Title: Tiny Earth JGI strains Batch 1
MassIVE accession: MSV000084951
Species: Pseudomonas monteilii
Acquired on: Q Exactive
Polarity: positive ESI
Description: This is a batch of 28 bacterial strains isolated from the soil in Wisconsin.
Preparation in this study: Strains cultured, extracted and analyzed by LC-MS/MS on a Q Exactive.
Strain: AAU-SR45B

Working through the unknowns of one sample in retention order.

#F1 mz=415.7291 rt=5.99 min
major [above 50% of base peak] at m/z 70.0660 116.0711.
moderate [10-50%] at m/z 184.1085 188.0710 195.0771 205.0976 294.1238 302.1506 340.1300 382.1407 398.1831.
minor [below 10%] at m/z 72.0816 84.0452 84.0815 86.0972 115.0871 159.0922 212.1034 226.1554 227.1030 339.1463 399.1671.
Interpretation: Low-mass fragments fit 159.0922 C10H11N2+, 116.0711 C5H10NO2+, 115.0871 C5H11N2O+, 84.0815 C5H10N+.

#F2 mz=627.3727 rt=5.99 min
major [above 50% of base peak] at m/z 70.0660 [C4H8N+] 217.1189 [C9H17N2O4+] 411.2613 627.3729 [C29H51N6O9+ precursor].
moderate [10-50%] at m/z 86.0972 [C5H12N+] 169.1341 [C9H17N2O+] 183.1498 [C10H19N2O+] 197.1291 [C10H17N2O2+] 199.1084 [C9H15N2O3+] 211.1447 [C11H19N2O2+] 292.2028 [C16H26N3O2+] 294.1823 [C15H24N3O3+] 312.1925 [C15H26N3O4+] 318.1666 [C13H24N3O6+] 393.2508.
minor [below 10%] at m/z 72.0816 [C4H10N+] 171.1133 [C8H15N2O2+] 215.1399 [C10H19N2O3+] 268.1662 [C13H22N3O3+] 310.2129 [C16H28N3O3+] 383.2667 [C19H35N4O4+] 528.3040 [C24H42N5O8+ loss of C5H9NO].
Interpretation: Tentatively CCC(C)C(NC(=O)C1CCCN1C(=O)C(N)C(C)C)C(=O)NC(C(=O)N1CCCC1C(=O)NC(C(=O)O)C(C)O)C(C)O or a related isomer (C29H50N6O9, [M+H]+). Class: Polypeptides.
Candidates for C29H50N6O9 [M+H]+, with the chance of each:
CCC(C)C(NC(=O)C1CCCN1C(=O)C(N)C(C)C)C(=O)NC(C(=O)N1CCCC1C(=O)NC(C(=O)O)C(C)O)C(C)O 0.12
CC(C)CC(NC(=O)C1CCCN1C(=O)C(N)C(C)C)C(=O)NC(C(=O)N1CCCC1C(=O)NC(C(=O)O)C(C)O)C(C)O (in silico) 0.03
none of these 0.85

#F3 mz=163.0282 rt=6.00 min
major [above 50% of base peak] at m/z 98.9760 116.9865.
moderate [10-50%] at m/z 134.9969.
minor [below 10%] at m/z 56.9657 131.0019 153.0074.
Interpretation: Likely inorganic or metal-containing ion.

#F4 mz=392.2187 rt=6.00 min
major [above 50% of base peak] at m/z 70.0660 [C4H8N+] 279.1346 [C14H19N2O4+ loss of C6H11NO].
moderate [10-50%] at m/z 84.0815 [C5H10N+] 86.0972 [C5H12N+] 183.1498 [C10H19N2O+] 211.1447 [C11H19N2O2+ loss of C9H11NO3] 244.1660 [C11H22N3O3+ loss of C9H8O2] 392.2186 [C20H30N3O5+ precursor].
minor [below 10%] at m/z 56.0504 [C3H6N+] 85.0291 [C4H5O2+] 104.0534 110.0718 [C5H8N3+] 120.0813 [C8H10N+] 129.1028 [C6H13N2O+] 130.0866 136.0759 147.1130 [C6H15N2O2+] 149.0235 152.0822 182.0816 217.1340 226.1557.
Interpretation: Tentatively Ile-Pro-Tyr, CCC(C)C(N)C(=O)N1CCCC1C(=O)NC(Cc1ccc(O)cc1)C(=O)O or a related isomer (C20H29N3O5, [M+H]+). Class: Carboxylic acids and derivatives.
Candidates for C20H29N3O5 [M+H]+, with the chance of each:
Ile-Pro-Tyr, CCC(C)C(N)C(=O)N1CCCC1C(=O)NC(Cc1ccc(O)cc1)C(=O)O 0.29
Leu-Pro-Tyr, CC(C)CC(N)C(=O)N1CCCC1C(=O)NC(Cc1ccc(O)cc1)C(=O)O 0.15
none of these 0.56

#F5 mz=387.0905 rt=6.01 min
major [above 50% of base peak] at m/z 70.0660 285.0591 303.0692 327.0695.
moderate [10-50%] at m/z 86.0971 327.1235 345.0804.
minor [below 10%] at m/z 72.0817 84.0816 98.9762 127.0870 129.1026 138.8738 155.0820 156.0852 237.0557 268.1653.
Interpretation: Tentative formulas, best first: C23H16ClN2O2+ 0.88. If right, neutral C23H15ClN2O2, [M+H]+. Under C23H16ClN2O2+: assigned ions: 345.0804 C21H14ClN2O+, 327.0695 C21H12ClN2+, 303.0692 C19H12ClN2+. Neutral losses: C2H2O to 345.0804, C2H4O2 to 327.0695.

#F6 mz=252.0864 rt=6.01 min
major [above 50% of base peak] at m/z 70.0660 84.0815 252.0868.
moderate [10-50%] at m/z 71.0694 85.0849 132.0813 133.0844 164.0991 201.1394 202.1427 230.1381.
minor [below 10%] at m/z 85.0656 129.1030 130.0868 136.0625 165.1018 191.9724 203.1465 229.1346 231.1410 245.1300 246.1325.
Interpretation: Low-mass fragments fit 136.0625 C5H6N5+, 132.0813 C9H10N+, 84.0815 C5H10N+.

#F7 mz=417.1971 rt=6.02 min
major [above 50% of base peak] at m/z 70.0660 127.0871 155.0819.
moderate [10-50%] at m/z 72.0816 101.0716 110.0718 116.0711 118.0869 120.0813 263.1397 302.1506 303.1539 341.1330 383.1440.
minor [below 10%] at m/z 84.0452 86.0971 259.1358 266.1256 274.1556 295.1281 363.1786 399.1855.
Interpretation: Tentatively NC(=O)CC(N)C(=O)N1CCCC1C(=O)NC(Cc1c[nH]c2ccccc12)C(=O)O or a related isomer (C20H25N5O5, [M+H]+). Class: Carboxylic acids and derivatives. The selected precursor is its M+1 isotope peak.

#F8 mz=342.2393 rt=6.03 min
major [above 50% of base peak] at m/z 70.0660 [C4H8N+] 229.1553 [C11H21N2O3+ loss of C6H11NO].
moderate [10-50%] at m/z 86.0972 [C5H12N+] 183.1498 [C10H19N2O+ loss of C7H13NO3] 211.1447 [C11H19N2O2+ loss of C6H13NO2] 342.2395 [C17H32N3O4+ precursor].
minor [below 10%] at m/z 56.0504 84.0816 [C5H10N+] 95.0611 98.0608 104.0536 110.0719 115.0872 [C5H11N2O+] 116.0712 120.0814 [C8H10N+] 122.0719 129.1027 [C6H13N2O+] 130.0867 147.1133 217.1342 244.1662 [C11H22N3O3+ loss of C6H10O] 281.0226.
Interpretation: C17H32N3O4+; most likely C17H31N3O4 as [M+H]+. No structure assigned. Class: Carboxylic acids and derivatives.
Candidates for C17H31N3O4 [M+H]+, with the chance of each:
diprotin A, CCC(C)C(N)C(=O)N1CCCC1C(=O)NC(C(=O)O)C(C)CC 0.13
Ile-Leu-Pro, CCC(C)C(N)C(=O)NC(CC(C)C)C(=O)N1CCCC1C(=O)O 0.05
Ile-Ile-Pro, CCC(C)C(N)C(=O)NC(C(=O)N1CCCC1C(=O)O)C(C)CC 0.04
none of these 0.78

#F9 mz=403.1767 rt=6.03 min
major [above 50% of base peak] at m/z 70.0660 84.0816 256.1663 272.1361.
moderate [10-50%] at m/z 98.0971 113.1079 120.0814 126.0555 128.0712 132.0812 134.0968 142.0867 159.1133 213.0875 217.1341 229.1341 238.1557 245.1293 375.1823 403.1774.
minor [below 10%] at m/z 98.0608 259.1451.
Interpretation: Neutral losses: CO to 375.1823. Low-mass fragments fit 159.1133 C7H15N2O2+, 142.0867 C7H12NO2+, 134.0968 C9H12N+, 132.0812 C9H10N+, 128.0712 C6H10NO2+, 126.0555 C6H8NO2+, 120.0814 C8H10N+, 113.1079 C6H13N2+, 98.0971 C6H12N+, 98.0608 C5H8NO+, 84.0816 C5H10N+.

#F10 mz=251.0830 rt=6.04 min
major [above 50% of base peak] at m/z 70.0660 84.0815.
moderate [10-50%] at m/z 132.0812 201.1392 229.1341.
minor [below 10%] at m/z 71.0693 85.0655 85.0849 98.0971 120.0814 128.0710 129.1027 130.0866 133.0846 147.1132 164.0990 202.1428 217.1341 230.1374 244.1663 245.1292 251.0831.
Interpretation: Low-mass fragments fit 129.1027 C6H13N2O+, 84.0815 C5H10N+.

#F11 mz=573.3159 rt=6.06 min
major [above 50% of base peak] at m/z 573.3160 [C27H41N8O6+ precursor].
moderate [10-50%] at m/z 70.0660 [C4H8N+] 112.0875 [C5H10N3+] 155.0818 [C7H11N2O2+] 157.1089 [C6H13N4O+] 169.1088 [C7H13N4O+] 197.1038 [C8H13N4O2+].
minor [below 10%] at m/z 116.0711 [C5H10NO2+] 120.0813 [C8H10N+] 127.0871 [C6H11N2O+] 140.0822 [C6H10N3O+] 154.0977 [C7H12N3O+] 214.1303 [C8H16N5O2+] 217.1342 [C13H17N2O+] 245.1290 [C14H17N2O2+] 263.1396 [C14H19N2O3+] 302.1504 [C16H20N3O3+] 413.2302 [C21H29N6O3+ loss of C6H12N2O3] 430.2574 [C21H32N7O3+ loss of C6H9NO3] 459.2357 [C22H31N6O5+ loss of C5H10N2O] 476.2633 [C22H34N7O5+ loss of C5H7NO] 556.2893 [C27H38N7O6+ loss of NH3].
Interpretation: Tentatively NC(N)=NCCCC(N)C(=O)NCC(=O)N1CCCC1C(=O)NC(Cc1ccccc1)C(=O)N1CCCC1C(=O)O or a related isomer (C27H40N8O6, [M+H]+). Class: Polypeptides.
Candidates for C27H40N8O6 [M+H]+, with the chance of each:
NC(N)=NCCCC(N)C(=O)NCC(=O)N1CCCC1C(=O)NC(Cc1ccccc1)C(=O)N1CCCC1C(=O)O 0.13
none of these 0.87

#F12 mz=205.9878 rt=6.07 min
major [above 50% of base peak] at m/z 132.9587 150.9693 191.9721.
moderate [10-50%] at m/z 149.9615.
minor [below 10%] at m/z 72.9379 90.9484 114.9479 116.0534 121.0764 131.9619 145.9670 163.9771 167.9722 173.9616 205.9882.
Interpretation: Likely inorganic or metal-containing ion.

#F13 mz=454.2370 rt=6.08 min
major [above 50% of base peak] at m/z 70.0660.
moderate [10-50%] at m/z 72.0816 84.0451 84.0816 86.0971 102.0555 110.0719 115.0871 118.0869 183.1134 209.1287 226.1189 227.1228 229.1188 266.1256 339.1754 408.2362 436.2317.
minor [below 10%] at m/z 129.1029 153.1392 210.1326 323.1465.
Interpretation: Low-mass fragments fit 153.1392 C9H17N2+, 129.1029 C6H13N2O+, 118.0869 C5H12NO2+, 115.0871 C5H11N2O+, 110.0719 C5H8N3+, 102.0555 C4H8NO2+, 86.0971 C5H12N+, 84.0451 C4H6NO+.

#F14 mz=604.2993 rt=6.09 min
major [above 50% of base peak] at m/z 70.0660 [C4H8N+].
moderate [10-50%] at m/z 72.0816 [C4H10N+] 116.0712 [C5H10NO2+] 136.0761 [C8H10NO+] 169.1341 [C9H17N2O+] 197.1290 [C10H17N2O2+] 227.1032 [C10H15N2O4+] 233.1292 [C13H17N2O2+] 261.1240 [C14H17N2O3+] 326.1720 [C15H24N3O5+] 360.1925 [C19H26N3O4+] 489.2357 [C24H33N4O7+ loss of C5H9NO2] 604.2991 [C29H42N5O9+ precursor].
minor [below 10%] at m/z 84.0450 147.0768 201.1240 [C9H17N2O3+] 209.0927 229.1188 [C10H17N2O4+] 314.1863 342.1830 [C19H24N3O3+] 441.2358 [C20H33N4O7+ loss of C9H9NO2] 461.2390.
Interpretation: [M+H]+ of C29H41N5O9; probably beta-casochemotide-1, CC(C)C(NC(=O)C1CCCN1C(=O)C(N)Cc1ccc(O)cc1)C(=O)NC(CCC(=O)O)C(=O)N1CCCC1C(=O)O or a near isomer. Class: Polypeptides.
Candidates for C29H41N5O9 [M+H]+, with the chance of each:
beta-casochemotide-1, CC(C)C(NC(=O)C1CCCN1C(=O)C(N)Cc1ccc(O)cc1)C(=O)NC(CCC(=O)O)C(=O)N1CCCC1C(=O)O 0.77
none of these 0.23

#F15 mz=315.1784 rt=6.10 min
major [above 50% of base peak] at m/z 70.0660 [C4H8N+] 272.1362 [C10H18N5O4+ loss of C2H5N] 315.1783 [C12H23N6O4+ precursor].
moderate [10-50%] at m/z 60.0565 84.0452 [C4H6NO+] 86.0971 [C5H12N+] 112.0875 [C5H10N3+] 183.1246 [C8H15N4O+ loss of C4H8N2O3] 200.1512 [C8H18N5O+ loss of C4H5NO3] 213.0877 [C9H13N2O4+ loss of C3H10N4] 227.1144 [C9H15N4O3+ loss of C3H8N2O].
minor [below 10%] at m/z 84.0815 [C5H10N+] 98.9760 115.0874 [C5H11N2O+] 120.0815 [C8H10N+ loss of C4H13N5O4] 129.1028 [C6H13N2O+ loss of C6H10N4O3] 130.0503 [C5H8NO3+ loss of C7H15N5O] 141.1026 [C7H13N2O+ loss of C5H10N4O3] 157.1088 [C6H13N4O+ loss of C6H10N2O3] 185.0924 [C8H13N2O3+ loss of C4H10N4O] 195.0769 [C9H11N2O3+ loss of C3H12N4O] 255.1102 [C10H15N4O4+ loss of C2H8N2].
Interpretation: C12H23N6O4+; most likely C12H22N6O4 as [M+H]+. No structure assigned.

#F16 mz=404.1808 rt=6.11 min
major [above 50% of base peak] at m/z 136.0621 272.1359 273.1398 376.1847 [C17H27N3NaO5+ loss of CO] 404.1799 [C18H27N3NaO6+ precursor].
moderate [10-50%] at m/z 70.0660 [C4H8N+] 71.0693 84.0815 [C5H10N+] 120.0813 [C8H10N+] 214.0912 256.1662 [C12H22N3O3+ loss of C6H5NaO3] 257.1700.
minor [below 10%] at m/z 60.0565 98.0971 [C6H12N+] 112.0874 [C5H10N3+] 113.0908 159.1134 [C7H15N2O2+] 201.1552 213.0875 [C9H13N2O4+ loss of C9H14NNaO2] 218.1380 256.1134 375.1819.
Interpretation: The ion is C18H27N3NaO6+. This ion alone may not settle the call.

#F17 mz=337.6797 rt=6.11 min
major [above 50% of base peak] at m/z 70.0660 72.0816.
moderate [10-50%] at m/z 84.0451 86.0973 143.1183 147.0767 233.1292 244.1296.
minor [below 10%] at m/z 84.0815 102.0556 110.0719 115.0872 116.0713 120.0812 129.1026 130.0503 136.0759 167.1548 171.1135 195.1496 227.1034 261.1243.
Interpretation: Low-mass fragments fit 130.0503 C5H8NO3+, 120.0812 C8H10N+, 116.0713 C5H10NO2+, 84.0815 C5H10N+, 84.0451 C4H6NO+.

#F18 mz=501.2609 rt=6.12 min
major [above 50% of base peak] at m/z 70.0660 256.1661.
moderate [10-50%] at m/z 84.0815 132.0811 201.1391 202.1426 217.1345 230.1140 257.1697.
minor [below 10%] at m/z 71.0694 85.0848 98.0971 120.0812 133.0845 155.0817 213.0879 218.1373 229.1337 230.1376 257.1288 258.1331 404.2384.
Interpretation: Low-mass fragments fit 155.0817 C7H11N2O2+, 132.0811 C9H10N+, 120.0812 C8H10N+, 98.0971 C6H12N+, 84.0815 C5H10N+.

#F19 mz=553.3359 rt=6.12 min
major [above 50% of base peak] at m/z 244.1298 [C10H18N3O4+].
moderate [10-50%] at m/z 70.0660 [C4H8N+] 72.0816 [C4H10N+] 147.0768 [C5H11N2O3+] 183.1498 [C10H19N2O+] 211.1447 [C11H19N2O2+] 553.3359 [C26H45N6O7+ precursor].
minor [below 10%] at m/z 86.0972 126.0554 130.0504 169.1341 197.1290 212.1036 227.1032 [C10H15N2O4+] 229.1553 [C11H21N2O3+] 292.2028 310.2131 [C16H28N3O3+] 325.1886 343.1987 407.2663 440.2518.
Interpretation: Tentatively CC(C)CC(N)C(=O)N1CCCC1C(=O)NC(C(=O)N1CCCC1C(=O)NC(CCC(N)=O)C(=O)O)C(C)C or a related isomer (C26H44N6O7, [M+H]+).
Candidates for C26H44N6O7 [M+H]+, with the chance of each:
CC(C)CC(N)C(=O)N1CCCC1C(=O)NC(C(=O)N1CCCC1C(=O)NC(CCC(N)=O)C(=O)O)C(C)C 0.33
none of these 0.67

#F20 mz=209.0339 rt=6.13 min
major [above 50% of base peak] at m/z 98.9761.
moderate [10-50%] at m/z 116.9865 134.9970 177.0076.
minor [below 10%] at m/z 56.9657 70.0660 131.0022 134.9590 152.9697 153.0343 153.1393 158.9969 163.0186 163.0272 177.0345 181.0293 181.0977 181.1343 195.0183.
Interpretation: Likely calcium adduct ion: CaC5H13O6+.

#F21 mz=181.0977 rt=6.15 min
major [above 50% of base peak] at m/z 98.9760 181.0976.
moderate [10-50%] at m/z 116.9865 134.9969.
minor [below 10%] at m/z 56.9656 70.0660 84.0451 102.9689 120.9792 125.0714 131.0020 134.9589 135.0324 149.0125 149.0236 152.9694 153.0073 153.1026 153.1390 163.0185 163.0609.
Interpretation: Tentative composition C9H13N2O2+. Possibly formed in the source.

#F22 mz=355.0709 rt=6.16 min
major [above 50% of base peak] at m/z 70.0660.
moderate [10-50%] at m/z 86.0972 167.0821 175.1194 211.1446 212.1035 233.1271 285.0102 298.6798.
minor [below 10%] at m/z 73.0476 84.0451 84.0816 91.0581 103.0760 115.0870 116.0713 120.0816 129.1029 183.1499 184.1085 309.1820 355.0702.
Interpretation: Likely siloxane background ion. This scan alone may not settle the call.
